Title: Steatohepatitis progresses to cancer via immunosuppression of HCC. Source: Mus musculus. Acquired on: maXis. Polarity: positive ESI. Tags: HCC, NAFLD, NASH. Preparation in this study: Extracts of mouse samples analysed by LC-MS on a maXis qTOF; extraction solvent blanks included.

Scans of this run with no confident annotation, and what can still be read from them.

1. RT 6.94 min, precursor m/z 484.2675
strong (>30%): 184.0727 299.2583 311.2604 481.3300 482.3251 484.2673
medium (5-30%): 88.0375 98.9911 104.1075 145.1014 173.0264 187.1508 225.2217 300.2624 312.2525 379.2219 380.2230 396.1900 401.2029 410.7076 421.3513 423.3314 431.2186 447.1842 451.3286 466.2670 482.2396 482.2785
Tentatively the lipid LPS 15:0 (C21H42NO9P, [M+H]+). Estimated probability 0.58.
Fragment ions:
  104.1075: C5H14NO+
  145.1014: C11H13+
  184.0727: C5H15NO4P+
  225.2217: C15H29O+
  299.2583: C18H35O3+
  311.2604: C19H35O3+
  312.2525: C18H34NO3+
  380.2230: C17H35NO6P+
  431.2186: C21H36O7P+
  484.2673: precursor

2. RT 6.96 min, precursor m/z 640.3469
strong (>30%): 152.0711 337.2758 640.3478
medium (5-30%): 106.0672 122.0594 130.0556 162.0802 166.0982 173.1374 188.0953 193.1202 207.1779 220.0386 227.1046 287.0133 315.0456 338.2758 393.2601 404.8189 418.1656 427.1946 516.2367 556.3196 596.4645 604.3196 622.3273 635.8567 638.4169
[M+H]+ of C29H54NO12P; a weak lead is CCCCCC=CCC=CCCCCCCCC(=O)OCC(O)COP(=O)(O)OCCNCC1(O)OCC(O)C(O)C1O or something close to it. Class: Glycerophospholipids. This scan alone may not settle the call. Estimated probability 0.50.
Fragment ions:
  122.0594: C7H8NO+
  152.0711: C8H10NO2+
  227.1046: C8H20O5P+
  337.2758: C21H37O3+
  640.3478: precursor
Chance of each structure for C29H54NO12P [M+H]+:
  CCCCCC=CCC=CCCCCCCCC(=O)OCC(O)COP(=O)(O)OCCNCC1(O)OCC(O)C(O)C1O: 36%
  CCCCCC=CCC=CCCCCCCCC(=O)OC(CO)COP(=O)(O)OCCNCC1(O)OCC(O)C(O)C1O: 22%
  Hexosyl LPE 18:2, CCCCCC=CCC=CCCCCCCCC(=O)OC(CO)COP(=O)(O)OCCNC1OC(CO)C(O)C(O)C1O: 5%
  none of these: 37%

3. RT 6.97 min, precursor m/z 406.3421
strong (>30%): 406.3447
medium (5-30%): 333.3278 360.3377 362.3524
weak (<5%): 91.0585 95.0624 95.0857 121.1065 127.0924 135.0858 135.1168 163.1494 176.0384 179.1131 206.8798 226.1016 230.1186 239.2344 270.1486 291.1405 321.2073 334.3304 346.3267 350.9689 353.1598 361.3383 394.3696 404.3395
Likely formula C24H43N3O2 ([M+H]+, ion C24H44N3O2+). This scan alone may not settle the call. Estimated probability 0.71.
Fragment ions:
  95.0857: C7H11+
  135.1168: C10H15+
  163.1494: C12H19+
  333.3278: C22H41N2+
  360.3377: C23H42N3+
  362.3524: C23H44N3+
  406.3447: precursor

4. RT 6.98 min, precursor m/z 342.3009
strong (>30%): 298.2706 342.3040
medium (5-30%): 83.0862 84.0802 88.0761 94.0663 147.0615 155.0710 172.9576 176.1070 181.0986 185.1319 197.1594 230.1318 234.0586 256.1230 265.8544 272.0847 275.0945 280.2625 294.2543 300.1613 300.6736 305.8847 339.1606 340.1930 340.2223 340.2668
Ion formula probably C20H40NO3+. Some main peaks are unassigned, so the spectrum may be mixed.

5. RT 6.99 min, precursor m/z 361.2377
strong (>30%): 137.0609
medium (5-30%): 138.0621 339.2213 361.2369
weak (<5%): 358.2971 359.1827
Ion formula probably C22H33O4+. Estimated probability 0.83.
Fragment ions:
  137.0609: C8H9O2+
  361.2369: precursor

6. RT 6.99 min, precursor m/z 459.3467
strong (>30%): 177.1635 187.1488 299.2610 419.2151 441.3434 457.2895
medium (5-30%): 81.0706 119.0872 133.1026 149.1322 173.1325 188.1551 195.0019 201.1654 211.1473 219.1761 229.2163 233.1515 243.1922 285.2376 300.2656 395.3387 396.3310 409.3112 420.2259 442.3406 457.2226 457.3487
Ion formula probably C29H47O4+. Some main peaks are unassigned, so the spectrum may be mixed.

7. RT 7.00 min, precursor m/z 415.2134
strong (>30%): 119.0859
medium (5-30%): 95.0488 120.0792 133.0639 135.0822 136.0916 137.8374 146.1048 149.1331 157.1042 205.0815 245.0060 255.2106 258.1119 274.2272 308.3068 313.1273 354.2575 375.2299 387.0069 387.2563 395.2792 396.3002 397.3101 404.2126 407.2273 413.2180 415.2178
Ion formula probably C24H31O6+. This scan alone may not settle the call. Estimated probability 0.80.
Fragment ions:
  95.0488: C6H7O+
  119.0859: C9H11+
  133.0639: C9H9O+
  135.0822: C9H11O+
  149.1331: C11H17+
  255.2106: C19H27+

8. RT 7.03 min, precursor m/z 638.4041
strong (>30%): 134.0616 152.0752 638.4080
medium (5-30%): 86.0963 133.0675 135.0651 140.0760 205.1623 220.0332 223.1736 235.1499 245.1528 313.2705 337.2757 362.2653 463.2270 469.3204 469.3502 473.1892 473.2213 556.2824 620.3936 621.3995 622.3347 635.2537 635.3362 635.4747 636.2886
Ion formula probably C38H56NO7+.

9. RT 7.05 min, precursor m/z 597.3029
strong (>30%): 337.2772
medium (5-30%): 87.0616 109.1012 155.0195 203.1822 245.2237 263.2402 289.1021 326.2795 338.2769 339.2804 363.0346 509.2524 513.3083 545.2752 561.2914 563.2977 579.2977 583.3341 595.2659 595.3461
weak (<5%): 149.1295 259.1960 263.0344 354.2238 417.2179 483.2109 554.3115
Tentatively the lipid LPI 18:2 (C27H49O12P, [M+H]+). Estimated probability 0.58.
Fragment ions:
  109.1012: C8H13+
  155.0195: C3H7O7+
  263.2402: C18H31O+
  337.2772: C21H37O3+
  417.2179: C24H34O4P+
  483.2109: C24H36O8P+
  509.2524: C23H42O10P+
  513.3083: C27H45O9+
  545.2752: C23H46O12P+
  579.2977: C27H48O11P+

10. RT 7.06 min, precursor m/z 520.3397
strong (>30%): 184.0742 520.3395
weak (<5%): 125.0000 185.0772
Likely the lipid LPC 18:2 (C26H50NO7P, [M+H]+). Estimated probability 0.84.
Fragment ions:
  125.0000: C2H6O4P+
  184.0742: C5H15NO4P+
  520.3395: precursor

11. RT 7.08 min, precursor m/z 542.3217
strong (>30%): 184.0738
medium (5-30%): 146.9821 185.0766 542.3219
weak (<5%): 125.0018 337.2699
Ion formula probably C26H50NNaO7P+. Estimated probability 0.87.
Fragment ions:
  146.9821: C2H5NaO4P+
  337.2699: C19H38NaO3+
  542.3219: precursor

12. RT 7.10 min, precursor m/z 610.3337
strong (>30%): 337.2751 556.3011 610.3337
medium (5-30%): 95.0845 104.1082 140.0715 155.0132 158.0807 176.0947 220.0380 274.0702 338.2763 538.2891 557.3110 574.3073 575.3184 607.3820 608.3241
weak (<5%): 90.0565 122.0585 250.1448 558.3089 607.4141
Ion formula probably C28H53NO11P+. Estimated probability 0.66.
Fragment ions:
  90.0565: C3H8NO2+
  95.0845: C7H11+
  104.1082: C5H14NO+
  140.0715: C7H10NO2+
  158.0807: C7H12NO3+
  250.1448: C14H20NO3+
  337.2751: C21H37O3+
  556.3011: C28H47NO8P+
  557.3110: C25H50O11P+
  558.3089: C24H49NO11P+
  610.3337: precursor

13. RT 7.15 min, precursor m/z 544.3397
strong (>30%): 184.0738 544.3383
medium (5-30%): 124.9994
Tentatively the lipid LPC 20:4 (C28H50NO7P, [M+H]+). Estimated probability 0.53.
Fragment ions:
  124.9994: C2H6O4P+
  184.0738: C5H15NO4P+
  544.3383: precursor

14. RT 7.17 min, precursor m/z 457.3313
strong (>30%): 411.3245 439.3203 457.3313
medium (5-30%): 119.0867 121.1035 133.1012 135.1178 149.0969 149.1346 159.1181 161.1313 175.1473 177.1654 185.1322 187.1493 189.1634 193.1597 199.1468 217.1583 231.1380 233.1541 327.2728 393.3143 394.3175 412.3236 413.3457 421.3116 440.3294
Likely formula C29H44O4 ([M+H]+, ion C29H45O4+). Estimated probability 0.79.
Fragment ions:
  119.0867: C9H11+
  133.1012: C10H13+
  135.1178: C10H15+
  149.0969: C10H13O+
  159.1181: C12H15+
  175.1473: C13H19+
  177.1654: C13H21+
  185.1322: C14H17+
  187.1493: C14H19+
  189.1634: C14H21+
  193.1597: C13H21O+
  199.1468: C15H19+
  217.1583: C15H21O+
  231.1380: C15H19O2+
  233.1541: C15H21O2+
  393.3143: C28H41O+
  411.3245: C28H43O2+
  413.3457: C28H45O2+
  421.3116: C29H41O2+
  439.3203: C29H43O3+
  457.3313: precursor

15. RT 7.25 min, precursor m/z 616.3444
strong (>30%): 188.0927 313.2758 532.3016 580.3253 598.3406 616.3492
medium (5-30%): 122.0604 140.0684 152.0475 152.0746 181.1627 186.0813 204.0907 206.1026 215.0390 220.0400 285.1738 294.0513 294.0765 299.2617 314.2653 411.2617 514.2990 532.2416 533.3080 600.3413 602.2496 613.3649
Likely formula C27H54NO12P ([M+H]+, ion C27H55NO12P+). Class: Glycerophospholipids. Estimated probability 0.79.
Fragment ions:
  122.0604: C7H8NO+
  152.0475: C4H11NO3P+
  188.0927: C8H14NO4+
  206.1026: C8H16NO5+
  215.0390: C5H11O9+
  313.2758: C19H37O3+
  411.2617: C19H39O9+
  533.3080: C23H50O11P+
  580.3253: C27H51NO10P+
  598.3406: C27H53NO11P+
  616.3492: precursor
Chance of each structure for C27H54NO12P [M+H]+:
  CCCCCCCCCCCCCCCC(=O)OCC(O)COP(=O)(O)OCCNCC1(O)OCC(O)C(O)C1O: 34%
  CCCCCCCCCCCCCCCC(=O)OC(CO)COP(=O)(O)OCCNCC1(O)OCC(O)C(O)C1O: 12%
  none of these: 54%

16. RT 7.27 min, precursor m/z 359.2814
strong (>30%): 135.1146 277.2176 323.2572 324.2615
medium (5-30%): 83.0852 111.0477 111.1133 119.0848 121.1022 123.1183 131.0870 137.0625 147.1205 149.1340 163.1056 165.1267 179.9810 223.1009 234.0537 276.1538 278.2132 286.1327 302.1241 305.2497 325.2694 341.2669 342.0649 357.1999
Ion formula probably C20H39O5+. This scan alone may not settle the call. Some main peaks are unassigned, so the spectrum may be mixed.

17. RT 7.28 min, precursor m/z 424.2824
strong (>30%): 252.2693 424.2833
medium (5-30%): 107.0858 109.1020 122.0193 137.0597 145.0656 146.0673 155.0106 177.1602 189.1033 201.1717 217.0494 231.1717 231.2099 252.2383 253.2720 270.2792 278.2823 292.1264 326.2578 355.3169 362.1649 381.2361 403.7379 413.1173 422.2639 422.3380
Ion formula probably C20H43NO6P+. This scan alone may not settle the call.

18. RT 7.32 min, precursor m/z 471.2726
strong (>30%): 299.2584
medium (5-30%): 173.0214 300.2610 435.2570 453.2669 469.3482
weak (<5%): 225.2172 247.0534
Likely the lipid LPG 15:0 (C21H43O9P, [M+H]+). Estimated probability 0.85.
Fragment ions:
  173.0214: C3H10O6P+
  299.2584: C18H35O3+

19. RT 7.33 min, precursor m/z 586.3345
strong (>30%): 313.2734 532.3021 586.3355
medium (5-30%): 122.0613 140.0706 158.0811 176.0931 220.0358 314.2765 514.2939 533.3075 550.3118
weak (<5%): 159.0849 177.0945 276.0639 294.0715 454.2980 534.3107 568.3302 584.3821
Likely formula C26H52NO11P ([M+H]+, ion C26H53NO11P+). Estimated probability 0.79.
Fragment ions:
  122.0613: C7H8NO+
  140.0706: C7H10NO2+
  158.0811: C7H12NO3+
  176.0931: C7H14NO4+
  220.0358: C7H11NO5P+
  313.2734: C19H37O3+
  454.2980: C21H45NO7P+
  514.2939: C26H45NO7P+
  550.3118: C26H49NO9P+
  568.3302: C26H51NO10P+
  586.3355: precursor
